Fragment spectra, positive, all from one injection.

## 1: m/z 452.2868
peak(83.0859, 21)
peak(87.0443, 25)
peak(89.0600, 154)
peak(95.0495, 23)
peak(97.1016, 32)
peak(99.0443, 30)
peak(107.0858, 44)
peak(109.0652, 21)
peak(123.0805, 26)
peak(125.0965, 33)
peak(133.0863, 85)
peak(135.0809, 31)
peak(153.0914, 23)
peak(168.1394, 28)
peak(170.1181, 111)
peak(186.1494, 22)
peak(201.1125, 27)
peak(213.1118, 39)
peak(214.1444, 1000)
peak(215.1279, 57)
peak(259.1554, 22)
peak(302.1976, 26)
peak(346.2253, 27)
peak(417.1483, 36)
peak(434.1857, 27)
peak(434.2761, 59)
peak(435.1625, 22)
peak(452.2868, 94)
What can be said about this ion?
Ranked ion formulas (unconfirmed): C21H42NO9+, score 0.83; C22H46NO4S2+, score 0.11. If C21H42NO9+: assigned ions: 434.2761 C21H40NO8+, 215.1279 C11H19O4+, 214.1444 C11H20NO3+, 170.1181 C9H16NO2+, 107.0858 C8H11+, 89.0600 C4H9O2+. RT 335 s.

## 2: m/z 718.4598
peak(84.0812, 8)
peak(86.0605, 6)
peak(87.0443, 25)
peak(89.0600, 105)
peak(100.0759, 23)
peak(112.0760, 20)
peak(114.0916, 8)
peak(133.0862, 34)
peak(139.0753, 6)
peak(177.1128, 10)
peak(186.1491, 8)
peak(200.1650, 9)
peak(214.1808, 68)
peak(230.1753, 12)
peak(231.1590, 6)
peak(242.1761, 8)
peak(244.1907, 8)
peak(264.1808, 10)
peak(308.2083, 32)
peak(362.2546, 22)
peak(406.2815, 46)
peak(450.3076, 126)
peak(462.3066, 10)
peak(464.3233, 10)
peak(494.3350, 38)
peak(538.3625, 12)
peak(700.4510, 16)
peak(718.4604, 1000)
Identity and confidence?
Best ion formula, uncertain: C33H68NO15+. This spectrum alone may not be enough to confirm it. (p = 0.54). RT 328 s.
Annotated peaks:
  718.4604: C33H68NO15+ (precursor)
  700.4510: C33H66NO14+ loss of H2O
  494.3350: C24H48NO9+
  464.3233: C23H46NO8+
  450.3076: C22H44NO8+
  406.2815: C20H40NO7+
  362.2546: C18H36NO6+
  308.2083: C14H30NO6+
  264.1808: C12H26NO5+
  244.1907: C13H26NO3+
  242.1761: C13H24NO3+
  231.1590: C12H23O4+
  230.1753: C12H24NO3+
  214.1808: C12H24NO2+
  200.1650: C11H22NO2+
  186.1491: C10H20NO2+
  177.1128: C8H17O4+
  139.0753: C8H11O2+
  89.0600: C4H9O2+
  87.0443: C4H7O2+

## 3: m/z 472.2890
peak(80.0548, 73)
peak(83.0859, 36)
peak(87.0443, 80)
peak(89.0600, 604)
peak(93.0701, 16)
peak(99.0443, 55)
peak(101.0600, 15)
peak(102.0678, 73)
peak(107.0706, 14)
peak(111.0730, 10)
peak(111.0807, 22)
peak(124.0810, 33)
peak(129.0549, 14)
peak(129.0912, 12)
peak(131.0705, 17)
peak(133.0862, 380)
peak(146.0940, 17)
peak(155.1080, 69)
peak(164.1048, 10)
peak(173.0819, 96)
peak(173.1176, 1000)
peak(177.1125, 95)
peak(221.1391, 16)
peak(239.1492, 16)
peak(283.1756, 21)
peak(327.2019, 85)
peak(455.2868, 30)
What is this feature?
Fragments with one fitting formula: 173.1176 C9H17O3+, 99.0443 C5H7O2+, 89.0600 C4H9O2+, 87.0443 C4H7O2+. Ranked ion formulas (unconfirmed): C22H43NNaO8+, score 0.14. RT 327 s.

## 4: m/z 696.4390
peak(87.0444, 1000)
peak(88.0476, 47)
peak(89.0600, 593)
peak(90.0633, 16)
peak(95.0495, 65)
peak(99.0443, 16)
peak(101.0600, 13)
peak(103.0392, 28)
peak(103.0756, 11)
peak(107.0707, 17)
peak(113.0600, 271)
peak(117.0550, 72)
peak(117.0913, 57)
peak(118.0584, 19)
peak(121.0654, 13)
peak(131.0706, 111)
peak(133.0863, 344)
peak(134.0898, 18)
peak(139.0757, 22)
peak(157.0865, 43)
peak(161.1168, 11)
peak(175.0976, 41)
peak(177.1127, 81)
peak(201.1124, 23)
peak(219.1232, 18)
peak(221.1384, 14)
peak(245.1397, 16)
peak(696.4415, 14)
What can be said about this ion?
[M+NH4]+ of C30H62O16; best candidate, uncertain: HO-PEG15-OH, OCCOCCOCCOCCOCCOCCOCCOCCOCCOCCOCCOCCOCCOCCOCCO. (p = 0.54). RT 328 s.
Annotated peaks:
  696.4415: C30H66NO16+ (precursor)
  177.1127: C8H17O4+
  175.0976: C8H15O4+
  157.0865: C8H13O3+
  131.0706: C6H11O3+
  117.0913: C6H13O2+
  117.0550: C5H9O3+
  113.0600: C6H9O2+
  95.0495: C6H7O+
  89.0600: C4H9O2+
  87.0444: C4H7O2+
Candidates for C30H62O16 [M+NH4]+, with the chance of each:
  HO-PEG15-OH, OCCOCCOCCOCCOCCOCCOCCOCCOCCOCCOCCOCCOCCOCCOCCO (54%)
  COC(COCCOCCOCCOCCOCCOCCOCCOCCOCCOCCOCCOCCOCCO)OC (in silico) (3%)
  not listed (43%)

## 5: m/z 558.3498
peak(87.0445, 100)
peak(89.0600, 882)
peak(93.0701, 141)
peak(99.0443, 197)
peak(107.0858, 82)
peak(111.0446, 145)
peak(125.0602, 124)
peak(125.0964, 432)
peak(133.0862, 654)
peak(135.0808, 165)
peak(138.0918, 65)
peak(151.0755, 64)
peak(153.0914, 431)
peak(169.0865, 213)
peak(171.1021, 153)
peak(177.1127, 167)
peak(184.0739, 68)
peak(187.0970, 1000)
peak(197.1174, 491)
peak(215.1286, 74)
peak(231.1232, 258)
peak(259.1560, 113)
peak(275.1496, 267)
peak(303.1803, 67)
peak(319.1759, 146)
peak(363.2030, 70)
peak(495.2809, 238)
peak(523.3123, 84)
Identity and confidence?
Ion C25H52NO12+, likely [M+NH4]+ of C25H48O12; structure open. (p = 0.81). RT 336 s.
Annotated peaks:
  523.3123: C25H47O11+ loss of H2O + NH3
  495.2809: C23H43O11+ loss of C2H9NO
  303.1803: C15H27O6+
  275.1496: C13H23O6+
  231.1232: C11H19O5+
  215.1286: C11H19O4+
  197.1174: C11H17O3+
  187.0970: C9H15O4+
  177.1127: C8H17O4+
  171.1021: C9H15O3+
  169.0865: C9H13O3+
  153.0914: C9H13O2+
  151.0755: C9H11O2+
  135.0808: C9H11O+
  125.0964: C8H13O+
  125.0602: C7H9O2+
  111.0446: C6H7O2+
  107.0858: C8H11+
  99.0443: C5H7O2+
  93.0701: C7H9+
  89.0600: C4H9O2+
  87.0445: C4H7O2+

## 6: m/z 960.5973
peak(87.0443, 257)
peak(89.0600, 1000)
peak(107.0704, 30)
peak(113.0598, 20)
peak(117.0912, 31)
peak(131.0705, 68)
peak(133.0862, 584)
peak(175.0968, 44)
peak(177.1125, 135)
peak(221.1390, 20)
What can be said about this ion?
Likely OCCOCCOCCOCCOCCOCCOCCOCCOCCOCCOCCOCCOCCOCCOCCOCCOCCOCCOCCOCCOCCO (C42H86O22, [M+NH4]+). Class: Organooxygen compounds. (p = 0.77). RT 329 s.
Annotated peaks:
  177.1125: C8H17O4+ (piece *CCOCCOCCOCCO)
  175.0968: C8H15O4+
  131.0705: C6H11O3+
  89.0600: C4H9O2+ (piece *CCOCCO)
  87.0443: C4H7O2+
Candidates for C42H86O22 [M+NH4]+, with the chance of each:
  OCCOCCOCCOCCOCCOCCOCCOCCOCCOCCOCCOCCOCCOCCOCCOCCOCCOCCOCCOCCOCCO (77%)
  not listed (23%)

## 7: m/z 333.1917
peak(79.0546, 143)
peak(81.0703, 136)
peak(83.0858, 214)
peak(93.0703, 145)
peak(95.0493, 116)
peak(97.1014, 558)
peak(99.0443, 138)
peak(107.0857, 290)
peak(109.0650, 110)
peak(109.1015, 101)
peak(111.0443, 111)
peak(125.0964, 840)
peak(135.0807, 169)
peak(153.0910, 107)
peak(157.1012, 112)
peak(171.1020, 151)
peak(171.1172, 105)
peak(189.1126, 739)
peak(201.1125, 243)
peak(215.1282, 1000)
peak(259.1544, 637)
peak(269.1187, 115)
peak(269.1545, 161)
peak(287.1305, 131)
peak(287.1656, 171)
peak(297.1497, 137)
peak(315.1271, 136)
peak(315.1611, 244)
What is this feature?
Best ion formula, uncertain: C16H29O7+. (p = 0.72). RT 327 s.
Annotated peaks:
  259.1544: C13H23O5+ loss of C3H6O2
  215.1282: C11H19O4+ loss of C5H10O3
  201.1125: C10H17O4+ loss of C6H12O3
  189.1126: C9H17O4+ loss of C7H12O3
  171.1172: C13H15+ loss of C3H14O7
  171.1020: C9H15O3+ loss of C7H14O4
  157.1012: C12H13+ loss of C4H16O7
  153.0910: C9H13O2+ loss of C7H16O5
  135.0807: C9H11O+ loss of C7H18O6
  125.0964: C8H13O+
  111.0443: C6H7O2+
  109.1015: C8H13+
  109.0650: C7H9O+
  107.0857: C8H11+
  99.0443: C5H7O2+
  97.1014: C7H13+
  95.0493: C6H7O+
  93.0703: C7H9+
  83.0858: C6H11+
  81.0703: C6H9+
  79.0546: C6H7+

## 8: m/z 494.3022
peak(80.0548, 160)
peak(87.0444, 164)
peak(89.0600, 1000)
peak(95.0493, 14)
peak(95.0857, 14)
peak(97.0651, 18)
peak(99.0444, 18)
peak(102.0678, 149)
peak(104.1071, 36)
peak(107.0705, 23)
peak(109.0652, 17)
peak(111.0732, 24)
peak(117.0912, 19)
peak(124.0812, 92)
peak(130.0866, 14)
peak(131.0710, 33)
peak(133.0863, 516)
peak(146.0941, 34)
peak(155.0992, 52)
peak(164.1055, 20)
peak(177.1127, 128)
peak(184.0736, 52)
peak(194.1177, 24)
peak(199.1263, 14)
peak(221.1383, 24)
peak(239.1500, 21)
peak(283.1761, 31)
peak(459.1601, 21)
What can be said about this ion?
Fragments with one fitting formula: 89.0600 C4H9O2+, 87.0444 C4H7O2+. RT 332 s.

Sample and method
Source given for the study: environmental samples
Instrument: Q Exactive
Material: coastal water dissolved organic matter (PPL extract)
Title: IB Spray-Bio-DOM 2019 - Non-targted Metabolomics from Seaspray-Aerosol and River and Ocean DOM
